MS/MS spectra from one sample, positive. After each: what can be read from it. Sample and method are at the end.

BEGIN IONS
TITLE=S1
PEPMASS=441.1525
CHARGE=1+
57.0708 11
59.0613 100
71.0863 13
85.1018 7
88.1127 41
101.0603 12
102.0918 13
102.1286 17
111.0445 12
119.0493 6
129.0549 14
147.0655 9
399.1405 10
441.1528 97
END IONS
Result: Low-mass fragments fit 102.1286 C6H16N+, 88.1127 C5H14N+, 85.1018 C6H13+, 71.0863 C5H11+, 59.0613 C2H7N2+, 57.0708 C4H9+. Tentative formulas, best first: C19H25N2O10+ 0.09. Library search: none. Retention 112 s.

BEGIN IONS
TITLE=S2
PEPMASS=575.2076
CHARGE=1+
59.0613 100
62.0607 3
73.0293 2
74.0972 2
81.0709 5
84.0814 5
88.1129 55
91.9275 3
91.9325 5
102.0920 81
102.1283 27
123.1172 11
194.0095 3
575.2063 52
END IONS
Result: Low-mass fragments fit 123.1172 C9H15+, 102.1283 C6H16N+, 88.1129 C5H14N+, 59.0613 C2H7N2+. Tentative formulas, best first: C24H35N2O14+ 0.14. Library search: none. Retention 115 s.

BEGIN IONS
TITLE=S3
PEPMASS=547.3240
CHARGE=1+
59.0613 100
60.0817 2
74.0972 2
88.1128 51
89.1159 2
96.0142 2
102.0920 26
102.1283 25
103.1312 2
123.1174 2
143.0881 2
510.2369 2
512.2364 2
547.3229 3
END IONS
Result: Low-mass fragments fit 102.1283 C6H16N+, 88.1128 C5H14N+, 59.0613 C2H7N2+. No formula scored well. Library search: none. Retention 116 s.

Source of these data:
Sample origin: Homo sapiens
Acquired on: Q-Exactive
Preparation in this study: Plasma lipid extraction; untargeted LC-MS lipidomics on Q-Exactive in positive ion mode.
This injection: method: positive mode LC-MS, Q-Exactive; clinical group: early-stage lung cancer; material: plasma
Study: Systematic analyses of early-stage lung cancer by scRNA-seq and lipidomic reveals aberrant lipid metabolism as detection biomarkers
